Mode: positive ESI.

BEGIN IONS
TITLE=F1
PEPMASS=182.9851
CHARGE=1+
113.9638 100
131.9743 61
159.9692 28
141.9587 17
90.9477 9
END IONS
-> Likely inorganic or metal-containing ion. Eluted at 32 s.

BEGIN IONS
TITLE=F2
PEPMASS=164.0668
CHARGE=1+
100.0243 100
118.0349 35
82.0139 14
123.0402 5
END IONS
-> Reads as magnesium adduct ion (MgC6H10N3O+). Eluted at 33 s.

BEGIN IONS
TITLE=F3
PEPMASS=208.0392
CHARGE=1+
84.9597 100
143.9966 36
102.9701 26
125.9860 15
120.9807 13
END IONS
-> Reads as calcium adduct ion (CaC7H10N3O2+). Eluted at 34 s.

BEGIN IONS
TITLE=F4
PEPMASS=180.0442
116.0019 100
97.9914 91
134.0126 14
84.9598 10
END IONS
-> Reads as calcium adduct ion (CaC6H10N3O+). Eluted at 34 s.

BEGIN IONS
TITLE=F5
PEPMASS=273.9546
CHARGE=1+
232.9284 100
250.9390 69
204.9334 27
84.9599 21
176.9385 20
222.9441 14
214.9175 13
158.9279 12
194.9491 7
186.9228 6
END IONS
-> Likely inorganic or metal-containing ion. Eluted at 34 s.

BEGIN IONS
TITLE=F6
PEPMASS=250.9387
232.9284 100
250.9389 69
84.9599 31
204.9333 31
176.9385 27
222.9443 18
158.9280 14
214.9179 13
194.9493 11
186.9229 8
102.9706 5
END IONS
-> Likely inorganic or metal-containing ion. Eluted at 35 s.

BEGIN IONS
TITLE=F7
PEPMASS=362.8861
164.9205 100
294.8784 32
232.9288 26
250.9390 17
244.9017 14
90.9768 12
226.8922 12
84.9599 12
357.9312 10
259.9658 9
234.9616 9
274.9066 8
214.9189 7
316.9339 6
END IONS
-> Likely inorganic or metal-containing ion. Eluted at 35 s.

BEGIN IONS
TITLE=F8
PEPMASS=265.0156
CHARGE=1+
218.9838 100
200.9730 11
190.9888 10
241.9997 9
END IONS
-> Likely metal adduct ion. Eluted at 36 s.

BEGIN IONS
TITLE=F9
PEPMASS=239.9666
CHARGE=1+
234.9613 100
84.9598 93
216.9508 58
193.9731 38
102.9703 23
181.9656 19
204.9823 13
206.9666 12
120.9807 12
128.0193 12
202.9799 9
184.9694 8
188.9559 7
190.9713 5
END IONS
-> Likely inorganic or metal-containing ion. Eluted at 36 s.

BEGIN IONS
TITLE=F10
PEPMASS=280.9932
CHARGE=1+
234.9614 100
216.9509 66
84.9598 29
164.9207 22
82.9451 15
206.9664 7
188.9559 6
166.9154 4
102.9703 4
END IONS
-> Likely inorganic or metal-containing ion. Eluted at 36 s.

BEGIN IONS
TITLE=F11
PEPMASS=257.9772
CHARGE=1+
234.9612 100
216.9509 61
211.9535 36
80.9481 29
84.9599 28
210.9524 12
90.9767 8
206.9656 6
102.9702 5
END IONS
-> Likely inorganic or metal-containing ion. Eluted at 37 s.

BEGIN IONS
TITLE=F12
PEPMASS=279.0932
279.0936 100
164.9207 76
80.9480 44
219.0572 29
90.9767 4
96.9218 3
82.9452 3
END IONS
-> The ion is C18H16OP+. Much of the strong signal is not assigned to this ion. Eluted at 37 s.

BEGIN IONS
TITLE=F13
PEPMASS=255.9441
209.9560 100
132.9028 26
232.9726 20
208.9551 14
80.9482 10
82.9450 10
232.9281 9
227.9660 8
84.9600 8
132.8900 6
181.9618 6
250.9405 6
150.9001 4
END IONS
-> Likely inorganic or metal-containing ion. Eluted at 37 s.

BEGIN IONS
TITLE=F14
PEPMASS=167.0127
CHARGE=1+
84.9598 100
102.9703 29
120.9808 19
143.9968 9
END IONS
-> Likely inorganic or metal-containing ion. Eluted at 38 s.

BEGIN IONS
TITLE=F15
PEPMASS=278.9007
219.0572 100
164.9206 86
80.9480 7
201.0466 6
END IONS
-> Likely inorganic or metal-containing ion. Eluted at 38 s.

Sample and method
Source given for the study: environmental samples
Instrument: Q Exactive
This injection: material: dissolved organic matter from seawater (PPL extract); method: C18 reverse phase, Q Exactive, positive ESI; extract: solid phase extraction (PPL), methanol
Study: Lab ETNP 2017 and 2018
